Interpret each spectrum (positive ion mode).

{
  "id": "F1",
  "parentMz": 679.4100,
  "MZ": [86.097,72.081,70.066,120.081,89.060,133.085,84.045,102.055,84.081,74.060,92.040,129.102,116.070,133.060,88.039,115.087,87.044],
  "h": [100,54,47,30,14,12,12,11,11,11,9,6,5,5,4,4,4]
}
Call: By mass alone: 120.081 C8H10N+, 116.070 C5H10NO2+, 102.055 C4H8NO2+, 89.060 C4H9O2+, 86.097 C5H12N+, 84.081 C5H10N+, 84.045 C4H6NO+, 74.060 C3H8NO+, 72.081 C4H10N+, 70.066 C4H8N+. No confident formula. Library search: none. Retention 596 s.

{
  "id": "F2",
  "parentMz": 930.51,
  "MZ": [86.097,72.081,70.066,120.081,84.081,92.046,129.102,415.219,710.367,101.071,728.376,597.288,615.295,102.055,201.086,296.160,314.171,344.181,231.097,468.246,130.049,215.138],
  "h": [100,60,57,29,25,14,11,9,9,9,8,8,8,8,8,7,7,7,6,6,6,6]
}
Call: By mass alone: 120.081 C8H10N+, 102.055 C4H8NO2+, 101.071 C4H9N2O+, 86.097 C5H12N+, 84.081 C5H10N+, 72.081 C4H10N+, 70.066 C4H8N+. No confident formula. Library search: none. Retention 596 s.

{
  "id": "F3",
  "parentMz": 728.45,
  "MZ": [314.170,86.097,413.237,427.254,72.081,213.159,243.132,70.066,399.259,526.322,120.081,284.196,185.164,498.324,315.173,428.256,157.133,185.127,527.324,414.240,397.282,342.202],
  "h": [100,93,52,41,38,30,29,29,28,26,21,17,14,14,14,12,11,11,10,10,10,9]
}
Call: By mass alone: 120.081 C8H10N+, 86.097 C5H12N+, 72.081 C4H10N+, 70.066 C4H8N+. No confident formula. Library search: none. Retention 596 s.

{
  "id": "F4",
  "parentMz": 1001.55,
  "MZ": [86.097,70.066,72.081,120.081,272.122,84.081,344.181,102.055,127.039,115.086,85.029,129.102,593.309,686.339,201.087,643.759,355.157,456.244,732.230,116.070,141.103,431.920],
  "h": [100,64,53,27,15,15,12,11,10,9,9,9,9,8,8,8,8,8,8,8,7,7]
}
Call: By mass alone: 141.103 C7H13N2O+, 120.081 C8H10N+, 102.055 C4H8NO2+, 86.097 C5H12N+, 85.029 C4H5O2+, 84.081 C5H10N+, 72.081 C4H10N+, 70.066 C4H8N+. No confident formula. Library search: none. Retention 597 s.

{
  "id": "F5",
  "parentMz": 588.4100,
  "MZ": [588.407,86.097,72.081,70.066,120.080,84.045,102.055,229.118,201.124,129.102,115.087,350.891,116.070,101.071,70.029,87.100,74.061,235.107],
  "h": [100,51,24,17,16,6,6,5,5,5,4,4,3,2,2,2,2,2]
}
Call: By mass alone: 120.080 C8H10N+, 116.070 C5H10NO2+, 115.087 C5H11N2O+, 102.055 C4H8NO2+, 86.097 C5H12N+, 84.045 C4H6NO+, 72.081 C4H10N+, 70.066 C4H8N+. No confident formula. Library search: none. Retention 597 s.

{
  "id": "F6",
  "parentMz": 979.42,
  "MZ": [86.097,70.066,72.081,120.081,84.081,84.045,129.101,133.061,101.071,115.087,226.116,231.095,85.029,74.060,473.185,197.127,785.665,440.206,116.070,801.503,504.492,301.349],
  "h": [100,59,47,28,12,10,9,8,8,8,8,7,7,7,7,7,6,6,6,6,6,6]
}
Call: By mass alone: 120.081 C8H10N+, 116.070 C5H10NO2+, 115.087 C5H11N2O+, 101.071 C4H9N2O+, 86.097 C5H12N+, 85.029 C4H5O2+, 84.081 C5H10N+, 84.045 C4H6NO+, 74.060 C3H8NO+, 72.081 C4H10N+, 70.066 C4H8N+. No confident formula. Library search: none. Retention 598 s.

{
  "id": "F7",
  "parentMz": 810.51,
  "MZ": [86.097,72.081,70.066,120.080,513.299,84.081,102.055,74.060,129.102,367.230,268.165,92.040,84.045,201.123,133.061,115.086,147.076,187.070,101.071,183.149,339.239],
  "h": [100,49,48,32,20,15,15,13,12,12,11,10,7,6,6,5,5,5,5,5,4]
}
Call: By mass alone: 120.080 C8H10N+, 115.086 C5H11N2O+, 102.055 C4H8NO2+, 86.097 C5H12N+, 84.081 C5H10N+, 84.045 C4H6NO+, 74.060 C3H8NO+, 72.081 C4H10N+, 70.066 C4H8N+. No confident formula. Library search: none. Retention 599 s.

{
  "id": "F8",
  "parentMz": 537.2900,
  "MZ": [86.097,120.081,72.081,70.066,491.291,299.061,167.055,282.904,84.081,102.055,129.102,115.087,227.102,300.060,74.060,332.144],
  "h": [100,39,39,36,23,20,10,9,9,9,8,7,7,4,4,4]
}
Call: By mass alone: 120.081 C8H10N+, 115.087 C5H11N2O+, 102.055 C4H8NO2+, 86.097 C5H12N+, 84.081 C5H10N+, 72.081 C4H10N+, 70.066 C4H8N+. No confident formula. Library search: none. Retention 600 s.

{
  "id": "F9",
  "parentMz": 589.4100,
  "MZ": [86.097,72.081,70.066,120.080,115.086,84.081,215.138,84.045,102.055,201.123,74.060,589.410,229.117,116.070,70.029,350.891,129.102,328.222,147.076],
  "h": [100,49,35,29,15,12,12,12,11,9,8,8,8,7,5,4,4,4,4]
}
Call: By mass alone: 120.080 C8H10N+, 116.070 C5H10NO2+, 115.086 C5H11N2O+, 102.055 C4H8NO2+, 86.097 C5H12N+, 84.081 C5H10N+, 84.045 C4H6NO+, 74.060 C3H8NO+, 72.081 C4H10N+, 70.066 C4H8N+. No confident formula. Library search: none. Retention 601 s.

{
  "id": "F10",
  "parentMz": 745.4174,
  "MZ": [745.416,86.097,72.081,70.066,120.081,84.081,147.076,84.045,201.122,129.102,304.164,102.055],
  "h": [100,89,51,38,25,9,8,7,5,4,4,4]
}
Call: By mass alone: 120.081 C8H10N+, 86.097 C5H12N+, 84.081 C5H10N+, 84.045 C4H6NO+, 72.081 C4H10N+, 70.066 C4H8N+. No confident formula. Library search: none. Retention 601 s.

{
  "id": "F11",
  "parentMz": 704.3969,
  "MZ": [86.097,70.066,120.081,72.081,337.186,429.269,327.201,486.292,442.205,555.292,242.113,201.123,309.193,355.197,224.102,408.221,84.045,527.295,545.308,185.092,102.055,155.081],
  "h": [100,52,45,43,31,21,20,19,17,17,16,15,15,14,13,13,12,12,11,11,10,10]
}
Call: By mass alone: 120.081 C8H10N+, 102.055 C4H8NO2+, 86.097 C5H12N+, 84.045 C4H6NO+, 72.081 C4H10N+, 70.066 C4H8N+. No confident formula. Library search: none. Retention 602 s.

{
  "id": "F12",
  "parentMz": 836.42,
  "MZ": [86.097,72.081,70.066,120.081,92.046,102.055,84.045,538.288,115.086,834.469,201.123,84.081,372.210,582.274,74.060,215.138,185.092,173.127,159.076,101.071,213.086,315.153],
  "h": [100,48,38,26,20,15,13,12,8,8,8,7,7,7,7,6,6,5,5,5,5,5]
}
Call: By mass alone: 159.076 C6H11N2O3+, 120.081 C8H10N+, 115.086 C5H11N2O+, 102.055 C4H8NO2+, 86.097 C5H12N+, 84.081 C5H10N+, 84.045 C4H6NO+, 74.060 C3H8NO+, 72.081 C4H10N+, 70.066 C4H8N+. No confident formula. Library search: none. Retention 603 s.

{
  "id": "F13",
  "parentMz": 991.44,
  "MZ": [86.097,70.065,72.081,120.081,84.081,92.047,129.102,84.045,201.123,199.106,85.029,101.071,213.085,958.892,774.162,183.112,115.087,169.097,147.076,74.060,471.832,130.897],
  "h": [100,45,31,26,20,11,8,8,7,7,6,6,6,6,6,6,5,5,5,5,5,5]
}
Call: By mass alone: 147.076 C5H11N2O3+, 120.081 C8H10N+, 115.087 C5H11N2O+, 101.071 C4H9N2O+, 86.097 C5H12N+, 85.029 C4H5O2+, 84.081 C5H10N+, 84.045 C4H6NO+, 74.060 C3H8NO+, 72.081 C4H10N+, 70.065 C4H8N+. No confident formula. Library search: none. Retention 607 s.

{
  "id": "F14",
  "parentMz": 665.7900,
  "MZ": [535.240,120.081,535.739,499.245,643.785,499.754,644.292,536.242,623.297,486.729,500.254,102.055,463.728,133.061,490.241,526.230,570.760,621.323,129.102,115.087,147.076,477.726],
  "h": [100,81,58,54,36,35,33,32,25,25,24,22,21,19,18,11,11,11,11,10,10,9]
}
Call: By mass alone: 120.081 C8H10N+, 115.087 C5H11N2O+, 102.055 C4H8NO2+. No confident formula. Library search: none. Retention 607 s.

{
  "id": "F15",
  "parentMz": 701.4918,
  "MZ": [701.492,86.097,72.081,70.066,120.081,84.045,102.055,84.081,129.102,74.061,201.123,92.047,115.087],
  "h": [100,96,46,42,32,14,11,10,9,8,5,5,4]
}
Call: By mass alone: 120.081 C8H10N+, 102.055 C4H8NO2+, 86.097 C5H12N+, 84.081 C5H10N+, 84.045 C4H6NO+, 74.061 C3H8NO+, 72.081 C4H10N+, 70.066 C4H8N+. No confident formula. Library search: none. Retention 608 s.

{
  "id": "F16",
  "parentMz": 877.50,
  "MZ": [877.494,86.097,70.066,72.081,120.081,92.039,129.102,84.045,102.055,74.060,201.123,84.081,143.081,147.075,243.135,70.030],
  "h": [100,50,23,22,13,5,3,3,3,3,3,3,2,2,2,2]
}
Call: By mass alone: 120.081 C8H10N+, 102.055 C4H8NO2+, 86.097 C5H12N+, 84.081 C5H10N+, 84.045 C4H6NO+, 74.060 C3H8NO+, 72.081 C4H10N+, 70.066 C4H8N+. No confident formula. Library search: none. Retention 608 s.

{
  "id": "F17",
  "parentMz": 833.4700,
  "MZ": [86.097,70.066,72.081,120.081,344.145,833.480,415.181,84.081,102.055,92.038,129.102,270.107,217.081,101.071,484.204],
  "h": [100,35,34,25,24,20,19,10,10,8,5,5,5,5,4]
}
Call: By mass alone: 120.081 C8H10N+, 102.055 C4H8NO2+, 86.097 C5H12N+, 84.081 C5H10N+, 72.081 C4H10N+, 70.066 C4H8N+. No confident formula. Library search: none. Retention 611 s.

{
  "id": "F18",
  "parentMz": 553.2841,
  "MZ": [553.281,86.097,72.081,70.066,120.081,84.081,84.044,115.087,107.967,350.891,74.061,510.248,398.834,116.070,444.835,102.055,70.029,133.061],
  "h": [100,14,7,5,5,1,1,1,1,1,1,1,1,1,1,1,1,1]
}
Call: By mass alone: 120.081 C8H10N+, 115.087 C5H11N2O+, 86.097 C5H12N+, 84.081 C5H10N+, 84.044 C4H6NO+, 74.061 C3H8NO+, 72.081 C4H10N+, 70.066 C4H8N+. No confident formula. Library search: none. Retention 611 s.

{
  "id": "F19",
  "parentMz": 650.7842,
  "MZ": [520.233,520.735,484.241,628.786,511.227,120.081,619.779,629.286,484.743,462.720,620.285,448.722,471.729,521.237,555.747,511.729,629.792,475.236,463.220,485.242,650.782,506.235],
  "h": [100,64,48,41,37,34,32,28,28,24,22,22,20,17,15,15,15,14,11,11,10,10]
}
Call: By mass alone: 120.081 C8H10N+. No confident formula. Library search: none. Retention 612 s.

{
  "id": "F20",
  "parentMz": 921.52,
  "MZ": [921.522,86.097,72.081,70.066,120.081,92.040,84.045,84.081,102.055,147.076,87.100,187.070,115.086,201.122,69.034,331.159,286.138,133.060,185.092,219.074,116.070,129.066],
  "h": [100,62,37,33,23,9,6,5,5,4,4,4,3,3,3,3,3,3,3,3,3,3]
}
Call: By mass alone: 120.081 C8H10N+, 115.086 C5H11N2O+, 102.055 C4H8NO2+, 86.097 C5H12N+, 84.081 C5H10N+, 84.045 C4H6NO+, 72.081 C4H10N+, 70.066 C4H8N+, 69.034 C4H5O+. No confident formula. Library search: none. Retention 612 s.

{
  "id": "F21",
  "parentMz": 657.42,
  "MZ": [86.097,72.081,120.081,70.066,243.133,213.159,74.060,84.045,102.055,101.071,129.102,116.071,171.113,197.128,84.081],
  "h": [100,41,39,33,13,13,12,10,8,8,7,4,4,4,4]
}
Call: By mass alone: 120.081 C8H10N+, 102.055 C4H8NO2+, 101.071 C4H9N2O+, 86.097 C5H12N+, 84.045 C4H6NO+, 74.060 C3H8NO+, 72.081 C4H10N+, 70.066 C4H8N+. No confident formula. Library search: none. Retention 612 s.

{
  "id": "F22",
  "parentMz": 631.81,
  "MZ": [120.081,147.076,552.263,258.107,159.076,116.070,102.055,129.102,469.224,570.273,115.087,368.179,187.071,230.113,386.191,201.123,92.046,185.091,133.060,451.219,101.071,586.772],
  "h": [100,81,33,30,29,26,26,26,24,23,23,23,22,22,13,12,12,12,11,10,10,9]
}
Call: By mass alone: 120.081 C8H10N+, 116.070 C5H10NO2+, 115.087 C5H11N2O+, 102.055 C4H8NO2+, 101.071 C4H9N2O+. No confident formula. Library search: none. Retention 612 s.

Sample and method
Source: Nostoc punctiforme
Instrument: Q Exactive
Preparation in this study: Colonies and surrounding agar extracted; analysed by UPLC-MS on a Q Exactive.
Strain: ATCC 29133 (PCC 73102)
Extract: agar surrounding colonies
Genotype: wild type
Data set: Nostoc punctiforme ATCC 29133
